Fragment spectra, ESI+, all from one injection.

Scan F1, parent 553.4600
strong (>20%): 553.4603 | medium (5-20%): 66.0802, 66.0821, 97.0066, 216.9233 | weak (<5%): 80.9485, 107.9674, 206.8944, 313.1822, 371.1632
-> Composition C35H62NaO3+; not identified further. This ion alone may not settle the call. RT 1693 s. Energy setting: 27.5.

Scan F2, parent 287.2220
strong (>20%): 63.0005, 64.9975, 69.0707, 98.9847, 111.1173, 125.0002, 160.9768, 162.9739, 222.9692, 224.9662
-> Ion C16H31O4+, likely [M+H]+ of C16H30O4; structure open. Much of the strong signal is not assigned to this ion. The spectrum may be mixed. RT 1692 s. Energy setting: 27.5.

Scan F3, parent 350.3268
strong (>20%): 89.0604, 97.0072, 133.0862, 151.0968 [C6H15O4+] | medium (5-20%): 57.0707 [C4H9+], 71.0864 [C5H11+], 74.0971, 80.9486, 107.9674, 149.1176 [C7H17O3+]
-> [M+NH4]+ of C19H40O4; a weak lead is 2-[2-(2-tridecoxyethoxy)ethoxy]ethanol, CCCCCCCCCCCCCOCCOCCOCCO or something close to it. Likely class: Organooxygen compounds. Confidence 0.62. RT 1693 s. Energy setting: 27.5.
Candidates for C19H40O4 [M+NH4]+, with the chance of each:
  2-[2-(2-tridecoxyethoxy)ethoxy]ethanol, CCCCCCCCCCCCCOCCOCCOCCO, p=62%
  2-[2-(2-tridecan-2-yloxyethoxy)ethoxy]ethanol, CCCCCCCCCCCC(C)OCCOCCOCCO, p=3%
  none of these, p=35%

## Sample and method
Organism or sample type: Homo sapiens
Acquired on: Thermo Q Exactive Orbitrap
Study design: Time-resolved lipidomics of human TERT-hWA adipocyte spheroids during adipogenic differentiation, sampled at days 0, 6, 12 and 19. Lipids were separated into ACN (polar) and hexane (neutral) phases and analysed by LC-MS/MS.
Time: day 12
Extract: hexane phase
Method: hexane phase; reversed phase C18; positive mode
Material: Adipocyte spheroids
Strain: TERT-hWA
Treatment: adipogenic differentiation cocktail
Study: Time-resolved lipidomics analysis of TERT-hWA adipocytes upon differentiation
